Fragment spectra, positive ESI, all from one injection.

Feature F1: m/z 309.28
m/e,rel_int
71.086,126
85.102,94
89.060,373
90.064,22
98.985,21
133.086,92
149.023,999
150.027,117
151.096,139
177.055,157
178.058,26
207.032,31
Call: By mass alone: 89.060 C4H9O2+, 85.102 C6H13+, 71.086 C5H11+. Commonly read as 89.060 (polyethylene glycol unit), though other structures fit. No formula scored well. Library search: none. Retention 28.9 min.

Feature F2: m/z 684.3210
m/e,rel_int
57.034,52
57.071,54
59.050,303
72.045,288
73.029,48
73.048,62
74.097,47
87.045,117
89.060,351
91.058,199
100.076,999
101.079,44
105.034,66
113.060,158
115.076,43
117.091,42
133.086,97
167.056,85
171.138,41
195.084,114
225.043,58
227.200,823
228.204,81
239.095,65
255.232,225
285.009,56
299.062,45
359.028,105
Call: By mass alone: 113.060 C6H9O2+, 100.076 C5H10NO+, 89.060 C4H9O2+, 87.045 C4H7O2+, 72.045 C3H6NO+, 59.050 C3H7O+, 57.034 C3H5O+. Commonly read as 89.060 (polyethylene glycol unit), though other structures fit. No formula scored well. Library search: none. Retention 28.9 min.

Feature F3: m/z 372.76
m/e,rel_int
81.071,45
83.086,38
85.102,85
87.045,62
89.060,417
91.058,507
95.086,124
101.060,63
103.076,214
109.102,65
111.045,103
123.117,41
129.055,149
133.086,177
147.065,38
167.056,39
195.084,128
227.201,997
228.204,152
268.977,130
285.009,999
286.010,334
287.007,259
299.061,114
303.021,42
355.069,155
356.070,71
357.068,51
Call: By mass alone: 129.055 C6H9O3+, 111.045 C6H7O2+, 109.102 C8H13+, 103.076 C5H11O2+, 101.060 C5H9O2+, 95.086 C7H11+, 89.060 C4H9O2+, 87.045 C4H7O2+, 85.102 C6H13+. Commonly read as 89.060 (polyethylene glycol unit), though other structures fit. No formula scored well. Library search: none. Retention 29.0 min.

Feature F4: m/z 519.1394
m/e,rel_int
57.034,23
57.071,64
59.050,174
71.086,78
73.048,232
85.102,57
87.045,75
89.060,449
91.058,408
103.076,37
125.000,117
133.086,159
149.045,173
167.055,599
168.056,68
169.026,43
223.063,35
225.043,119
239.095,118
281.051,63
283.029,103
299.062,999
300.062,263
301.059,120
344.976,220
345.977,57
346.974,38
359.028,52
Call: Reads as siloxane background ion. Estimated probability 0.95. Retention 29.0 min.

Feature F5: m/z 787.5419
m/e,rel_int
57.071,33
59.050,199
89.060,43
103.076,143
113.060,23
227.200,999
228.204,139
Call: By mass alone: 103.076 C5H11O2+, 59.050 C3H7O+. No formula scored well. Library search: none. Retention 29.0 min.

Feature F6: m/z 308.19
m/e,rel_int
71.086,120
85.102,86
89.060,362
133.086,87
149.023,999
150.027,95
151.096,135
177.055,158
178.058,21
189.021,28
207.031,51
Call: By mass alone: 89.060 C4H9O2+, 85.102 C6H13+, 71.086 C5H11+. Commonly read as 89.060 (polyethylene glycol unit), though other structures fit. No formula scored well. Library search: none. Retention 28.9 min.

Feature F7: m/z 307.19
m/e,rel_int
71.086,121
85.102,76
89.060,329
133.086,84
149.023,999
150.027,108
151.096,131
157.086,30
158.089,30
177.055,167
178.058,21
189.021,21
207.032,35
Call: By mass alone: 89.060 C4H9O2+, 85.102 C6H13+, 71.086 C5H11+. Commonly read as 89.060 (polyethylene glycol unit), though other structures fit. No formula scored well. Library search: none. Retention 28.9 min.

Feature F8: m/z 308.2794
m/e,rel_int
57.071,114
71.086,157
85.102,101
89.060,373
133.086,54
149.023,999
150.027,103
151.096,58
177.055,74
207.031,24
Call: By mass alone: 89.060 C4H9O2+, 85.102 C6H13+, 71.086 C5H11+. Commonly read as 89.060 (polyethylene glycol unit), though other structures fit. No formula scored well. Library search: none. Retention 28.9 min.

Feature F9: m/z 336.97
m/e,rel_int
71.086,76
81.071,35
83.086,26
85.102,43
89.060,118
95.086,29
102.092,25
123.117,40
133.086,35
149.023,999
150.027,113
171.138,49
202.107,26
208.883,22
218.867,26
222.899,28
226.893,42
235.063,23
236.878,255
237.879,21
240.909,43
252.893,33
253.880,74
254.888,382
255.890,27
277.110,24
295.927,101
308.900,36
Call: By mass alone: 89.060 C4H9O2+, 71.086 C5H11+. No formula scored well. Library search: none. Retention 28.9 min.

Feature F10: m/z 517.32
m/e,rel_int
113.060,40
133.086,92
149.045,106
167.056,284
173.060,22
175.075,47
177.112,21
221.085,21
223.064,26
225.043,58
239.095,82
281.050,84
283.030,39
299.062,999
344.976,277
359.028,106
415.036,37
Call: Reads as siloxane background ion. Estimated probability 0.95. Retention 29.0 min.

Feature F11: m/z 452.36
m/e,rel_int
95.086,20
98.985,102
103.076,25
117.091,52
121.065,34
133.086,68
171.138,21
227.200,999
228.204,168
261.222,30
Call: By mass alone: 117.091 C6H13O2+. No formula scored well. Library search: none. Retention 28.9 min.

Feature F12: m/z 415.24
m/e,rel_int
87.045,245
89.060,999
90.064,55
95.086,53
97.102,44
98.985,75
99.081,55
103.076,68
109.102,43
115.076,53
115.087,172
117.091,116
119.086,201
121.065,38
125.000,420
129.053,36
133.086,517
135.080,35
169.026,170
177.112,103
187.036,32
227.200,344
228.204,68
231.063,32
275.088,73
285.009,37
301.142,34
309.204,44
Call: By mass alone: 119.086 C9H11+, 117.091 C6H13O2+, 115.087 C5H11N2O+, 115.076 C6H11O2+, 103.076 C5H11O2+, 99.081 C6H11O+, 95.086 C7H11+, 89.060 C4H9O2+, 87.045 C4H7O2+. Commonly read as 89.060 (polyethylene glycol unit), though other structures fit. No formula scored well. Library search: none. Retention 29.0 min.

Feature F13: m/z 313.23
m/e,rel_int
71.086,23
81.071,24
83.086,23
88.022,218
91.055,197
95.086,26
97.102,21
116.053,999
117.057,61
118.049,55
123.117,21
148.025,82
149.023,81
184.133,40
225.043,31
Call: By mass alone: 91.055 C7H7+. Commonly read as 91.055 (benzyl or tropylium), though other structures fit. No formula scored well. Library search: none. Retention 28.9 min.

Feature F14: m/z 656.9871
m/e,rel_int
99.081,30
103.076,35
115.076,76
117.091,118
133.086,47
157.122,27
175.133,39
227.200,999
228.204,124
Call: By mass alone: 117.091 C6H13O2+, 115.076 C6H11O2+. No formula scored well. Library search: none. Retention 28.9 min.

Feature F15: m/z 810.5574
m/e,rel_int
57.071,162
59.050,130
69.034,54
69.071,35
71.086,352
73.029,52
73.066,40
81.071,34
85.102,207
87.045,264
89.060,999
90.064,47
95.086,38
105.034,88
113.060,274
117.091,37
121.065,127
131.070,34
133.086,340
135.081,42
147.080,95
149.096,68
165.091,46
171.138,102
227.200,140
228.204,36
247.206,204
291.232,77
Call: By mass alone: 121.065 C8H9O+, 113.060 C6H9O2+, 89.060 C4H9O2+, 87.045 C4H7O2+, 85.102 C6H13+, 73.029 C3H5O2+, 71.086 C5H11+, 69.034 C4H5O+. Commonly read as 89.060 (polyethylene glycol unit), though other structures fit. No formula scored well. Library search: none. Retention 29.0 min.

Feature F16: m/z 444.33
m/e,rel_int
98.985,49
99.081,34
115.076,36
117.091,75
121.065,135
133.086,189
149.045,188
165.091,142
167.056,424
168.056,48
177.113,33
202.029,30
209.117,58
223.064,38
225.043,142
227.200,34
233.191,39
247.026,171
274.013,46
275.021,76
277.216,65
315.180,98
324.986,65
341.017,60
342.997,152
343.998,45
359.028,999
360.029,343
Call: By mass alone: 121.065 C8H9O+, 117.091 C6H13O2+. No formula scored well. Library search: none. Retention 28.9 min.

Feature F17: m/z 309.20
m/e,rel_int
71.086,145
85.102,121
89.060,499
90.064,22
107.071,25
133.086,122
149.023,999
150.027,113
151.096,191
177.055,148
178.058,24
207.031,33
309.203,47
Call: By mass alone: 89.060 C4H9O2+, 85.102 C6H13+, 71.086 C5H11+. Commonly read as 89.060 (polyethylene glycol unit), though other structures fit. No formula scored well. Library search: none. Retention 28.9 min.

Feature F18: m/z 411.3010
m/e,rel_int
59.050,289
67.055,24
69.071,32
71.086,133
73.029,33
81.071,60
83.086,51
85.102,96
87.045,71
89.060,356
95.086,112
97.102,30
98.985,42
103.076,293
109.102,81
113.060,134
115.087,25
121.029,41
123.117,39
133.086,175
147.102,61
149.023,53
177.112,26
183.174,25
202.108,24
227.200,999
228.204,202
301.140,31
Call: By mass alone: 113.060 C6H9O2+, 109.102 C8H13+, 103.076 C5H11O2+, 95.086 C7H11+, 89.060 C4H9O2+, 87.045 C4H7O2+, 85.102 C6H13+, 83.086 C6H11+, 81.071 C6H9+, 71.086 C5H11+, 59.050 C3H7O+. Commonly read as 89.060 (polyethylene glycol unit), though other structures fit. No formula scored well. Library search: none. Retention 28.9 min.

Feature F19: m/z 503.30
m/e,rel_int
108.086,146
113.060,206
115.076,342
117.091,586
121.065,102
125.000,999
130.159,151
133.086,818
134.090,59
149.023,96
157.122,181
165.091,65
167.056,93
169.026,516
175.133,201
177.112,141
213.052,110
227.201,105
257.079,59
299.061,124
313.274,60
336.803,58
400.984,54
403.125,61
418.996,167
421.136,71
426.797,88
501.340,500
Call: By mass alone: 130.159 C8H20N+, 121.065 C8H9O+, 117.091 C6H13O2+, 115.076 C6H11O2+, 113.060 C6H9O2+. No formula scored well. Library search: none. Retention 28.9 min.

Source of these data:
Species: Theonella swinhoei
MS platform: Q Exactive
Study design: Extracts of whole Theonella swinhoei (yellow chemotype) sponge were compared with two Entotheonella-enriched cell fractions obtained by differential centrifugation. The aim is to link the sponge's polyketides and modified peptides to the Entotheonella symbiont.
Strain: yellow chemotype
Material: whole sponge
Dataset: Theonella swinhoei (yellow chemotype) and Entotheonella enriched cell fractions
